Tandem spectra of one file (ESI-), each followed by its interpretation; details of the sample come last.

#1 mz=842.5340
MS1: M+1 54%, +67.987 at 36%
m/z=78.9592 intensity=18.1 id=O3P-; m/z=91.9764 intensity=45.3; m/z=152.0697 intensity=11.7 id=C6H11NNaO2-; m/z=168.0439 intensity=22.4; m/z=196.0388 intensity=11.7; m/z=229.1966 intensity=14.1 id=C17H25-; m/z=279.2358 intensity=14.4 id=C18H31O2-; m/z=283.2431 intensity=54.1; m/z=327.2335 intensity=100.0; m/z=446.2995 intensity=14.6; m/z=464.3135 intensity=39.1; m/z=499.3009 intensity=14.4; m/z=782.6258 intensity=53.0; m/z=820.6855 intensity=14.5
Tentatively the lipid PE O-40:7 (C45H78NO7P, [M-H+HCOONa]-). This ion alone may not settle the call. Elutes at 11.9 min. Energy setting: 27.5.

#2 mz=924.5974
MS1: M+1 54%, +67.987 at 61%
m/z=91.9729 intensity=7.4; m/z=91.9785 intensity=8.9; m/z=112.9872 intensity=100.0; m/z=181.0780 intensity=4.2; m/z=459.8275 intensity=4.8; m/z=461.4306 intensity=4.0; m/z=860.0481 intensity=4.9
Tentative composition C48H88NNaO12P-. This ion alone may not settle the call. Elutes at 12.2 min. Energy setting: 27.5.

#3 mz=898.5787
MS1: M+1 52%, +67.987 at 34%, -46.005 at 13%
m/z=87.0094 intensity=13.3 id=C3H3O3-; m/z=91.9741 intensity=40.9; m/z=112.9870 intensity=100.0 id=C2H2NaO4-; m/z=279.2306 intensity=14.6 id=C16H32NaO2-; m/z=286.3333 intensity=12.3; m/z=576.9755 intensity=11.4
Tentative composition C46H86NNaO12P-. This ion alone may not settle the call. Elutes at 11.8 min. Energy setting: 27.5.

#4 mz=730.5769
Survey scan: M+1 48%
m/z=91.9734 intensity=7.6; m/z=158.1244 intensity=2.1; m/z=237.2146 intensity=2.3; m/z=255.2057 intensity=5.0; m/z=255.2330 intensity=100.0 id=C16H31O2-; m/z=281.2491 intensity=5.2 id=C18H33O2-; m/z=327.8004 intensity=2.4; m/z=389.0188 intensity=2.6; m/z=492.3455 intensity=8.3 id=C25H51NO6P-; m/z=730.5780 intensity=3.2 id=C41H81NO7P- (precursor)
Likely formula C41H82NO7P ([M-H]-, ion C41H81NO7P-). Likely class: Glycerophospholipids. Elutes at 12.0 min. Energy setting: 27.5.

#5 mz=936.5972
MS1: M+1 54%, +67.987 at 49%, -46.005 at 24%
m/z=79.8741 intensity=7.6; m/z=91.9735 intensity=31.3; m/z=91.9792 intensity=20.0; m/z=112.9869 intensity=100.0 id=C2H2NaO4-; m/z=338.9052 intensity=10.3; m/z=742.6562 intensity=11.6
Tentative composition C49H88NNaO12P-. This ion alone may not settle the call. Elutes at 12.1 min. Energy setting: 27.5.

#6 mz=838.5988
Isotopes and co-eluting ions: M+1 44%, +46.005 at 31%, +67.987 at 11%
m/z=91.9759 intensity=55.0; m/z=303.2335 intensity=100.0 id=C20H31O2-; m/z=492.3495 intensity=17.9 id=C25H51NO6P-; m/z=495.0302 intensity=14.3; m/z=618.9657 intensity=16.7; m/z=677.0974 intensity=16.1
Likely formula C46H84NO7P ([M+HCOO]-, ion C47H85NO9P-). Likely class: Glycerophospholipids. Elutes at 12.2 min. Energy setting: 27.5.

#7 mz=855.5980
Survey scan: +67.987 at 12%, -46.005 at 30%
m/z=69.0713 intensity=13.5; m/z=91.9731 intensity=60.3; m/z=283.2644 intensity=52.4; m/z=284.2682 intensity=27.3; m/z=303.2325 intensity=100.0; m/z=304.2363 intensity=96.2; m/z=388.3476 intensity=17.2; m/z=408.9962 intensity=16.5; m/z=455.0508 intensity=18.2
Tentative composition C47H85NO10P-. The selected precursor is its M+1 isotope peak. Elutes at 12.1 min. Energy setting: 27.5.

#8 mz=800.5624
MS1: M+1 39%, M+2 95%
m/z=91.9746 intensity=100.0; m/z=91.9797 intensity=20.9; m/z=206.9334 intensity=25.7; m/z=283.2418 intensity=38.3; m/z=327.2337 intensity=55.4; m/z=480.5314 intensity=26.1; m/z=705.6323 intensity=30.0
Tentative composition C47H79NO7P-. A better scan would help confirm this. Elutes at 11.8 min. Energy setting: 27.5.

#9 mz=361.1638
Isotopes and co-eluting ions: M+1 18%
m/z=91.9724 intensity=14.0; m/z=91.9775 intensity=14.8; m/z=210.9189 intensity=9.6; m/z=221.1553 intensity=65.4 id=C14H21O2-; m/z=236.1061 intensity=100.0; m/z=293.1748 intensity=21.8
Likely formula C17H26O4 ([M-H+HCOONa]-, ion C18H26NaO6-). This ion alone may not settle the call. Elutes at 12.4 min. Energy setting: 27.5.

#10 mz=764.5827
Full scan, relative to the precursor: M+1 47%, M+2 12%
m/z=91.9773 intensity=2.8; m/z=255.2333 intensity=100.0 id=C16H31O2-; m/z=448.3199 intensity=3.7; m/z=466.3318 intensity=6.1 id=C23H49NO6P-; m/z=704.5627 intensity=9.0 id=C39H79NO7P-
Likely formula C40H82NO7P ([M+HCOO]-, ion C41H83NO9P-). Likely class: Glycerophospholipids. Elutes at 12.0 min. Energy setting: 27.5.

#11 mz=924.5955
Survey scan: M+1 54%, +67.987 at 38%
m/z=89.0249 intensity=3.5; m/z=91.9727 intensity=3.8; m/z=91.9790 intensity=2.7; m/z=112.9872 intensity=100.0 id=C4HO4-; m/z=305.2499 intensity=4.4 id=C20H33O2-
Tentative composition C50H87NO12P-. A better scan would help confirm this. Elutes at 11.9 min. Energy setting: 27.5.

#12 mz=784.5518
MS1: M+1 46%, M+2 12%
m/z=74.0260 intensity=2.2; m/z=79.0494 intensity=2.3; m/z=82.9172 intensity=2.8; m/z=91.9723 intensity=5.7; m/z=91.9785 intensity=7.5; m/z=208.2009 intensity=2.7; m/z=279.2328 intensity=100.0 id=C18H31O2-; m/z=281.2497 intensity=4.3 id=C18H33O2-; m/z=297.2804 intensity=5.1 id=C19H37O2-; m/z=335.8962 intensity=3.3; m/z=341.6774 intensity=2.9; m/z=522.3206 intensity=4.8 id=C25H49NO8P-; m/z=743.2238 intensity=3.2; m/z=784.5594 intensity=3.4 id=C43H79NO9P- (precursor)
[M-H]- of C43H80NO9P; a weak lead is CCCCCC=CCC=CCCCCCCCC(=O)OC(COC(=O)CCCCCCCCCCCCCCC)COP(=O)(O)OCCNC(=O)CCC or something close to it. Likely class: Glycerophospholipids. Elutes at 11.9 min. Energy setting: 27.5.
Possible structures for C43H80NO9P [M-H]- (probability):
  CCCCCC=CCC=CCCCCCCCC(=O)OC(COC(=O)CCCCCCCCCCCCCCC)COP(=O)(O)OCCNC(=O)CCC 6%
  CCCCCC=CCC=CCCCCCCCC(=O)OC(COC(C)=O)COP(=O)(O)OCCNC(=O)CCCCCCCCCCCCCCCCC 6%
  CCCCCC=CCC=CCCCCCCCC(=O)OCC(COP(=O)(O)OCCNC(=O)CCCCCCCCCCCCCCCCC)OC(C)=O 4%
  not listed 84%

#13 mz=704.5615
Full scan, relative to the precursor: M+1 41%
m/z=91.9714 intensity=8.4; m/z=91.9777 intensity=18.4; m/z=255.2334 intensity=100.0 id=C16H31O2-; m/z=304.7791 intensity=5.2; m/z=352.6949 intensity=4.5; m/z=466.3259 intensity=6.8; m/z=588.8540 intensity=4.5
Likely formula C39H80NO7P ([M-H]-, ion C39H79NO7P-). Likely class: Glycerophospholipids. A better scan would help confirm this. Elutes at 11.9 min. Energy setting: 27.5.

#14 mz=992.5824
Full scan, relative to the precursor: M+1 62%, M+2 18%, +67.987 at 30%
m/z=91.9717 intensity=13.8; m/z=91.9782 intensity=24.6; m/z=97.9085 intensity=3.8; m/z=112.9870 intensity=100.0 id=C2H2NaO4-; m/z=161.0925 intensity=4.5; m/z=180.9751 intensity=4.9; m/z=234.1815 intensity=4.5; m/z=282.7219 intensity=4.4; m/z=501.7545 intensity=4.3; m/z=533.7791 intensity=4.7; m/z=600.4224 intensity=4.6; m/z=770.7191 intensity=4.4
Tentative composition C51H88NNaO14P-. This ion alone may not settle the call. Elutes at 11.7 min. Energy setting: 27.5.

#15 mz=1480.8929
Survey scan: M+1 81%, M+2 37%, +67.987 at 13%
m/z=143.0368 intensity=10.5; m/z=158.0469 intensity=18.3 id=C6H8NO4-; m/z=218.0686 intensity=8.1 id=C8H12NO6-; m/z=218.1395 intensity=9.0 id=C10H20NO4-; m/z=262.0939 intensity=13.4 id=C10H16NO7-; m/z=306.0843 intensity=93.9 id=C11H16NO9-; m/z=384.9814 intensity=9.0; m/z=499.8415 intensity=9.4; m/z=623.4131 intensity=8.3; m/z=780.1403 intensity=8.6; m/z=1050.4926 intensity=9.9; m/z=1096.2308 intensity=9.6; m/z=1173.7993 intensity=25.0; m/z=1480.8918 intensity=100.0 id=C73H130N3O27- (precursor)
Tentative composition C73H130N3O27-. A better scan would help confirm this. Elutes at 12.3 min. Energy setting: 27.5.

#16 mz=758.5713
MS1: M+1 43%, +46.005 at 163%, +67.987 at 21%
m/z=59.0374 intensity=4.8; m/z=91.9737 intensity=27.9; m/z=135.9720 intensity=6.4; m/z=145.0896 intensity=5.7; m/z=267.2318 intensity=31.9 id=C17H31O2-; m/z=269.2484 intensity=34.5 id=C17H33O2-; m/z=281.2490 intensity=100.0 id=C18H33O2-; m/z=283.2649 intensity=12.0 id=C18H35O2-; m/z=295.2642 intensity=11.8 id=C19H35O2-; m/z=409.2859 intensity=5.8
Likely formula C42H82NO8P ([M-H]-, ion C42H81NO8P-). Likely class: Glycerophospholipids. Elutes at 11.7 min. Energy setting: 27.5.

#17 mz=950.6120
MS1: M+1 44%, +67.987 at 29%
m/z=77.9581 intensity=8.2; m/z=91.9761 intensity=82.1; m/z=112.9873 intensity=100.0 id=C4HO4-; m/z=192.0847 intensity=9.9; m/z=221.0047 intensity=9.9; m/z=242.8224 intensity=11.8; m/z=614.1019 intensity=11.3; m/z=666.9556 intensity=10.7
Tentatively the lipid PS 44:6 (C50H86NO10P, [M+CH3COO]-). Elutes at 12.4 min. Energy setting: 27.5.

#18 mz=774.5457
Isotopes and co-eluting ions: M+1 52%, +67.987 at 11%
m/z=59.0139 intensity=5.3 id=C2H3O2-; m/z=78.9597 intensity=4.5 id=O3P-; m/z=91.9728 intensity=5.2; m/z=140.0134 intensity=5.9; m/z=177.1673 intensity=2.9; m/z=196.0385 intensity=10.2 id=C5H11NO5P-; m/z=229.1969 intensity=9.6 id=C17H25-; m/z=283.2431 intensity=62.0 id=C21H31-; m/z=327.1938 intensity=4.4 id=C14H32O6P-; m/z=327.2332 intensity=100.0; m/z=403.2575 intensity=3.6; m/z=446.3049 intensity=16.2 id=C23H45NO5P-; m/z=464.3155 intensity=48.9; m/z=774.5470 intensity=3.5 id=C45H77NO7P- (precursor)
Tentatively the lipid PE O-40:7 (C45H78NO7P, [M-H]-). Elutes at 11.9 min. Energy setting: 27.5.

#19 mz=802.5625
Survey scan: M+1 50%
m/z=91.9718 intensity=7.9; m/z=91.9782 intensity=13.7; m/z=131.1096 intensity=4.0; m/z=141.0125 intensity=4.2; m/z=255.2335 intensity=9.6 id=C16H31O2-; m/z=279.2325 intensity=34.3 id=C18H31O2-; m/z=281.2488 intensity=100.0 id=C18H33O2-; m/z=283.2642 intensity=42.9 id=C18H35O2-; m/z=736.0287 intensity=5.6
Likely formula C42H80NO8P ([M+HCOO]-, ion C43H81NO10P-). Likely class: Glycerophospholipids. Elutes at 12.3 min. Energy setting: 27.5.

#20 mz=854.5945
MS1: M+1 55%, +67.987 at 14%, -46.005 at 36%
m/z=63.9014 intensity=4.6; m/z=91.9742 intensity=36.0; m/z=105.9720 intensity=5.6; m/z=183.8245 intensity=5.0; m/z=283.2646 intensity=44.6 id=C18H35O2-; m/z=303.2332 intensity=100.0 id=C20H31O2-; m/z=305.2469 intensity=5.1; m/z=508.3391 intensity=7.2 id=C25H51NO7P-
Ion formula C47H85NO10P-; adduct and structure open. Likely class: Glycerophospholipids. A better scan would help confirm this. Elutes at 12.1 min. Energy setting: 27.5.

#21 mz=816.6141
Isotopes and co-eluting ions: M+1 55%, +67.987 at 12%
m/z=91.9722 intensity=6.6; m/z=91.9782 intensity=9.0; m/z=281.2486 intensity=100.0 id=C18H33O2-; m/z=474.3352 intensity=4.4 id=C25H49NO5P-; m/z=549.7936 intensity=4.7; m/z=569.7649 intensity=3.5; m/z=756.5982 intensity=11.3; m/z=789.0765 intensity=3.7
Likely formula C44H86NO7P ([M+HCOO]-, ion C45H87NO9P-). Likely class: Glycerophospholipids. A better scan would help confirm this. Elutes at 12.2 min. Energy setting: 27.5.

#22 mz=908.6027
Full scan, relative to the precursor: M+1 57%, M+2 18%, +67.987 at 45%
m/z=64.0133 intensity=8.9; m/z=91.9744 intensity=45.9; m/z=112.9869 intensity=100.0; m/z=309.2799 intensity=16.7 id=C20H37O2-; m/z=331.2644 intensity=41.4 id=C22H35O2-; m/z=718.4852 intensity=12.6 id=C41H69NO7P-; m/z=776.8076 intensity=12.8
Tentative composition C50H87NO11P-. A better scan would help confirm this. Elutes at 12.3 min. Energy setting: 27.5.

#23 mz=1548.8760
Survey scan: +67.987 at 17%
m/z=121.6005 intensity=3.9; m/z=126.4321 intensity=3.4; m/z=154.0514 intensity=4.8 id=C7H8NO3-; m/z=158.0466 intensity=7.7 id=C6H8NO4-; m/z=164.5503 intensity=6.4; m/z=172.4898 intensity=3.5; m/z=174.3434 intensity=3.8; m/z=179.0561 intensity=5.3 id=C6H11O6-; m/z=306.0831 intensity=62.1; m/z=328.0658 intensity=31.2; m/z=337.4295 intensity=4.6; m/z=422.0800 intensity=5.0; m/z=1173.8031 intensity=33.3; m/z=1480.8838 intensity=100.0
Likely formula C73H131N3O27 ([M-H+HCOONa]-, ion C74H131N3NaO29-). This ion alone may not settle the call. Elutes at 12.4 min. Energy setting: 27.5.

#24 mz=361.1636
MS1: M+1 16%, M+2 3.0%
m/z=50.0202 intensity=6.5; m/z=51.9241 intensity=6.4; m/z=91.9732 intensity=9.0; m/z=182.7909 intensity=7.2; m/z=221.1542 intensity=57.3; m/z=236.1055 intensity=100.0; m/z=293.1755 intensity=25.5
Formula candidates: C20H25O6- 0.22. Elutes at 12.0 min. Energy setting: 27.5.

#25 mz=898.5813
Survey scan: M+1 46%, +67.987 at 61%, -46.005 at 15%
m/z=66.0699 intensity=12.5; m/z=91.9752 intensity=62.9; m/z=112.9869 intensity=100.0 id=C2H2NaO4-; m/z=135.9451 intensity=11.8; m/z=255.7122 intensity=13.8; m/z=320.9828 intensity=15.0; m/z=578.9917 intensity=15.3; m/z=822.5261 intensity=15.2
Tentative composition C46H86NNaO12P-. This ion alone may not settle the call. Elutes at 12.2 min. Energy setting: 27.5.

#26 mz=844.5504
m/z=91.9777 intensity=9.0; m/z=168.0442 intensity=4.3; m/z=229.1982 intensity=4.1 id=C17H25-; m/z=279.2333 intensity=100.0; m/z=281.2491 intensity=6.5; m/z=283.2408 intensity=22.3; m/z=283.2667 intensity=7.4 id=C18H35O2-; m/z=293.2485 intensity=29.3; m/z=297.2802 intensity=30.1 id=C19H37O2-; m/z=307.2651 intensity=3.3; m/z=327.2334 intensity=40.1; m/z=466.3302 intensity=18.6; m/z=522.3526 intensity=4.3; m/z=776.5574 intensity=6.1
Tentatively the lipid PE O-40:6 (C45H80NO7P, [M-H+HCOONa]-). This ion alone may not settle the call. The spectrum may be mixed. Elutes at 12.2 min. Energy setting: 27.5.

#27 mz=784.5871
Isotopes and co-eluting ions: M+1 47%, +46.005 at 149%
m/z=91.9730 intensity=11.4; m/z=123.1496 intensity=3.5; m/z=211.7642 intensity=2.7; m/z=279.2331 intensity=100.0 id=C18H31O2-; m/z=297.2797 intensity=37.6 id=C19H37O2-; m/z=353.1813 intensity=3.1; m/z=391.7817 intensity=3.1; m/z=459.1470 intensity=2.8; m/z=464.1606 intensity=2.9; m/z=521.7067 intensity=3.7; m/z=522.3588 intensity=4.2 id=C26H53NO7P-
Likely formula C44H84NO8P ([M-H]-, ion C44H83NO8P-). Likely class: Glycerophospholipids. Elutes at 12.4 min. Energy setting: 27.5.

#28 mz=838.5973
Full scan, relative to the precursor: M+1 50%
m/z=91.9742 intensity=17.6; m/z=213.8483 intensity=5.0; m/z=259.2426 intensity=7.7 id=C19H31-; m/z=303.2330 intensity=100.0 id=C20H31O2-; m/z=484.2108 intensity=5.1 id=C23H35NO8P-; m/z=492.3465 intensity=11.4 id=C25H51NO6P-; m/z=615.4459 intensity=5.5; m/z=711.3696 intensity=5.2; m/z=756.2673 intensity=6.0
Likely formula C46H84NO7P ([M+HCOO]-, ion C47H85NO9P-). Likely class: Glycerophospholipids. Elutes at 11.8 min. Energy setting: 27.5.

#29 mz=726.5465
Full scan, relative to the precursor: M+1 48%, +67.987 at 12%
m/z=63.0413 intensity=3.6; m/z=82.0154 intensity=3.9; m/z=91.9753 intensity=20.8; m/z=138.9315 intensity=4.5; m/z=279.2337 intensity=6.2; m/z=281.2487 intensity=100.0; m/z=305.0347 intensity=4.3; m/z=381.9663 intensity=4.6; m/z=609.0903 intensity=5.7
Formula candidates: C41H76NO9- 0.19. Elutes at 12.3 min. Energy setting: 27.5.

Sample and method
Mass spectrometer: Thermo Q Exactive Orbitrap
Study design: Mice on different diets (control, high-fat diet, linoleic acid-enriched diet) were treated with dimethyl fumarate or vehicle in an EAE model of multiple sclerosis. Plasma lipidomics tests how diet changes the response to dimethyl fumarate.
Run type: pooled QC
Run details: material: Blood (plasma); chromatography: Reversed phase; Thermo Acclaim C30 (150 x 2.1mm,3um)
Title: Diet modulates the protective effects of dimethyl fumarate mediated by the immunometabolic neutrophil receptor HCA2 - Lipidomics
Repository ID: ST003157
